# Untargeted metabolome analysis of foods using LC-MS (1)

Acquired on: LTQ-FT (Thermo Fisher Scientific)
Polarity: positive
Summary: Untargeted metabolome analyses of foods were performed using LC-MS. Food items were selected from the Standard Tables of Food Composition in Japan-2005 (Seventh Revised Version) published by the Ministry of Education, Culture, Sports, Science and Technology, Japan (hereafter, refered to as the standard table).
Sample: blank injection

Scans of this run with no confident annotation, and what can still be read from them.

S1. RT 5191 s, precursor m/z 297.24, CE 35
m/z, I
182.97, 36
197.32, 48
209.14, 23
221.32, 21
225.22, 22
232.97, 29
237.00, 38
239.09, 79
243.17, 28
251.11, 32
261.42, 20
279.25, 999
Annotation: Tentative composition C18H33O3+. This spectrum alone may not be enough to confirm it.

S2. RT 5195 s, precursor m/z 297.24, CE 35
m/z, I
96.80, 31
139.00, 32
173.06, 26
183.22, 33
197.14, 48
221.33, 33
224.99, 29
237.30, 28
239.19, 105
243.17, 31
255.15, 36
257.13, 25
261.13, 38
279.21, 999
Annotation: Tentative composition C18H33O3+. This spectrum alone may not be enough to confirm it.

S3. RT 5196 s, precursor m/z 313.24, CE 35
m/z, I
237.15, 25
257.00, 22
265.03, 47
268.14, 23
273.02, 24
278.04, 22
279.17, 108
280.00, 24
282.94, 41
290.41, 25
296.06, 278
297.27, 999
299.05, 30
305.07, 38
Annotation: Tentative composition C18H33O4+. This spectrum alone may not be enough to confirm it.

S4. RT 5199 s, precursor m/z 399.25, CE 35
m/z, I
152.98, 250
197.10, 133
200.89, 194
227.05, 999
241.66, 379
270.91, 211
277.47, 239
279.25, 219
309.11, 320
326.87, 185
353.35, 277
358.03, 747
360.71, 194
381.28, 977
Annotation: Tentative composition C25H35O4+. This spectrum alone may not be enough to confirm it.

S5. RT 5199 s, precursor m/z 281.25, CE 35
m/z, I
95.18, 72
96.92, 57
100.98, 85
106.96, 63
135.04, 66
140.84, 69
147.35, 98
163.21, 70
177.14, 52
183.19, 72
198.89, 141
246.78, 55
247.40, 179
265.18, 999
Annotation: Tentative composition C18H33O2+. This spectrum alone may not be enough to confirm it.

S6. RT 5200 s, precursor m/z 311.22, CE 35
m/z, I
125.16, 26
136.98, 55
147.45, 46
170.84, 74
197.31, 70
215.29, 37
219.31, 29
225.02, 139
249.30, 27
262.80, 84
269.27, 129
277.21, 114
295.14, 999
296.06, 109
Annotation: Tentative composition C18H31O4+. This spectrum alone may not be enough to confirm it.

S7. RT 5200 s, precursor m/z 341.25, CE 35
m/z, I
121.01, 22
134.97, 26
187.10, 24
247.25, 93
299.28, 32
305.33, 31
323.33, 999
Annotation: Tentative composition C23H33O2+. This spectrum alone may not be enough to confirm it.

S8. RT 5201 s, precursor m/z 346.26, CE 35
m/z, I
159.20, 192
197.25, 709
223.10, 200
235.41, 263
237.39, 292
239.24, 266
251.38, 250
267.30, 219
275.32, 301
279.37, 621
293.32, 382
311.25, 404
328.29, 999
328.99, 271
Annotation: Tentative composition C18H36NO5+. This spectrum alone may not be enough to confirm it.

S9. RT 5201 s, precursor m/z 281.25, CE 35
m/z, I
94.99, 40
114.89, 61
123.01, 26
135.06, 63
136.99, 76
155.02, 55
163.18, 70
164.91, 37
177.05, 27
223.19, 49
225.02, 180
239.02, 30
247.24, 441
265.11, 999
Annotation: Tentative composition C18H33O2+. This spectrum alone may not be enough to confirm it.

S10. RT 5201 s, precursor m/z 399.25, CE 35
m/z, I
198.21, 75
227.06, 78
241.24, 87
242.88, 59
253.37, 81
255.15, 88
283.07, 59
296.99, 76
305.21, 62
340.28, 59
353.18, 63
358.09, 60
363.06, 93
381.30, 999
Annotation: Tentative composition C25H35O4+. This spectrum alone may not be enough to confirm it.

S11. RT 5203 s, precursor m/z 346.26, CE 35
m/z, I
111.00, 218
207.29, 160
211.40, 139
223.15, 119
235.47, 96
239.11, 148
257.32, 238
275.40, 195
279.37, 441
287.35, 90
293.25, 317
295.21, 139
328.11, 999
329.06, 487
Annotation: Tentative composition C18H36NO5+. This spectrum alone may not be enough to confirm it.

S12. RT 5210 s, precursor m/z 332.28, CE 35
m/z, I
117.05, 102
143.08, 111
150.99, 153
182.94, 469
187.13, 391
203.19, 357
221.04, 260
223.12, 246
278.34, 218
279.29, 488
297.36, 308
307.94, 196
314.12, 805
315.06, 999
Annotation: Tentative composition C18H38NO4+. This spectrum alone may not be enough to confirm it.

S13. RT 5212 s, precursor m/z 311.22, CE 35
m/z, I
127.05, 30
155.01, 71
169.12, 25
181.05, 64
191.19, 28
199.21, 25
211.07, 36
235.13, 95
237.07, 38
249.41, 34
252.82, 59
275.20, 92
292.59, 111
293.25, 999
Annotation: Tentative composition C18H31O4+. This spectrum alone may not be enough to confirm it.

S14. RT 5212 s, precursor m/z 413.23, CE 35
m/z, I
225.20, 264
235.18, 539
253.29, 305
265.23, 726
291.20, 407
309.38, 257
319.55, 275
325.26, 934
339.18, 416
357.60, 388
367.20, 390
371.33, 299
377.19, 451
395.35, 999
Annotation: Tentative composition C25H33O5+. This spectrum alone may not be enough to confirm it.

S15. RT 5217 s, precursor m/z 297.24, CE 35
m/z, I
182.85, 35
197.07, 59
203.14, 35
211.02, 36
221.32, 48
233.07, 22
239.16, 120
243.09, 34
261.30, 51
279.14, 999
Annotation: Tentative composition C18H33O3+. This spectrum alone may not be enough to confirm it.

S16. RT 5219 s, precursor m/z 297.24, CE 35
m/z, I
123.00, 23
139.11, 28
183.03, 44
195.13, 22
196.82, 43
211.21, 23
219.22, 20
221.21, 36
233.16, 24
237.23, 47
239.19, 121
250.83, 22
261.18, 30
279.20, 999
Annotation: Tentative composition C18H33O3+. This spectrum alone may not be enough to confirm it.

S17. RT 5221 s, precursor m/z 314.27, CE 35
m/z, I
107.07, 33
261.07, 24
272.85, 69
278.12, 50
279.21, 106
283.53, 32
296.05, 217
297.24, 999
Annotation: Tentative composition C18H36NO3+. This spectrum alone may not be enough to confirm it.

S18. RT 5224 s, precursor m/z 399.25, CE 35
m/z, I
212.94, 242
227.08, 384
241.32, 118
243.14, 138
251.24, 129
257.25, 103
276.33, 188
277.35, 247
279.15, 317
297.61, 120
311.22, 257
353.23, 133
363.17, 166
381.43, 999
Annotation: Tentative composition C25H35O4+. This spectrum alone may not be enough to confirm it.

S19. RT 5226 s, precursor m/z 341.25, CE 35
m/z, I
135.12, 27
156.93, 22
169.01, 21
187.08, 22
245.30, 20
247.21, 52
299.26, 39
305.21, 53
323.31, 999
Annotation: Tentative composition C23H33O2+. This spectrum alone may not be enough to confirm it.

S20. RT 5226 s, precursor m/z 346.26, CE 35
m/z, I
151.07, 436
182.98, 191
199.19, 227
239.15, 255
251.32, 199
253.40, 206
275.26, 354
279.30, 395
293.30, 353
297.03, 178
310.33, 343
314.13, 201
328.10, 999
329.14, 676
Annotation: Tentative composition C18H36NO5+. This spectrum alone may not be enough to confirm it.

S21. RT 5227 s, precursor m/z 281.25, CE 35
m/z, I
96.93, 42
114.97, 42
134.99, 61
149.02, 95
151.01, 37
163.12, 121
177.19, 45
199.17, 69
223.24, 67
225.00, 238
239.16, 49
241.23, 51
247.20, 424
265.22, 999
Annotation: Tentative composition C18H33O2+. This spectrum alone may not be enough to confirm it.

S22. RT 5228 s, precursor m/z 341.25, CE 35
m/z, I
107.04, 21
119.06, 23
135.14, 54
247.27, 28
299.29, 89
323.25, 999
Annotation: Tentative composition C23H33O2+. This spectrum alone may not be enough to confirm it.

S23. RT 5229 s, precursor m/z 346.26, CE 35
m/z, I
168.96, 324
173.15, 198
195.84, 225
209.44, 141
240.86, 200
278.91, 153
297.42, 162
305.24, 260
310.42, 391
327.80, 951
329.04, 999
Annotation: Tentative composition C18H36NO5+. This spectrum alone may not be enough to confirm it.

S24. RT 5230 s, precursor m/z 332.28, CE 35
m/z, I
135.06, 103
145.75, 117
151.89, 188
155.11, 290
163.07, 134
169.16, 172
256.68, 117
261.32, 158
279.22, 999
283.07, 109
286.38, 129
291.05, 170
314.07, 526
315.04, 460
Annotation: Tentative composition C18H38NO4+. This spectrum alone may not be enough to confirm it.

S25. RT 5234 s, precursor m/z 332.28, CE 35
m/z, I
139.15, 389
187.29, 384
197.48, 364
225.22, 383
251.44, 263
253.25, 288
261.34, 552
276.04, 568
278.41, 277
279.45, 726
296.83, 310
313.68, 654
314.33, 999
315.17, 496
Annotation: Tentative composition C18H38NO4+. This spectrum alone may not be enough to confirm it.

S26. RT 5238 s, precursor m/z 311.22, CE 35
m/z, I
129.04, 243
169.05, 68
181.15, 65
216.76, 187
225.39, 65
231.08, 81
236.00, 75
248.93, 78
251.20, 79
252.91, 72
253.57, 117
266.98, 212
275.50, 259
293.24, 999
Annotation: Tentative composition C18H31O4+. This spectrum alone may not be enough to confirm it.

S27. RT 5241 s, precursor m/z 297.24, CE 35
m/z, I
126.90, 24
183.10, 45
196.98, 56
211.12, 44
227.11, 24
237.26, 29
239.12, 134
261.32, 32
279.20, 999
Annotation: Tentative composition C18H33O3+. This scan alone may not settle the call.

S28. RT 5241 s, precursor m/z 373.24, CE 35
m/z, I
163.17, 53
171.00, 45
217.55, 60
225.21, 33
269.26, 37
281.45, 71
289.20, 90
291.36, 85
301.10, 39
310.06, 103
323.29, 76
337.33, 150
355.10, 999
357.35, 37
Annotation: Tentative composition C23H33O4+. This spectrum alone may not be enough to confirm it.

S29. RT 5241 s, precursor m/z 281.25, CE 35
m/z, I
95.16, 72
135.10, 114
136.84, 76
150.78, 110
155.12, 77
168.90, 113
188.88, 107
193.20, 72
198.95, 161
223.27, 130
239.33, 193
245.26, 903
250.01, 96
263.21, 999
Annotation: Tentative composition C18H33O2+. This spectrum alone may not be enough to confirm it.
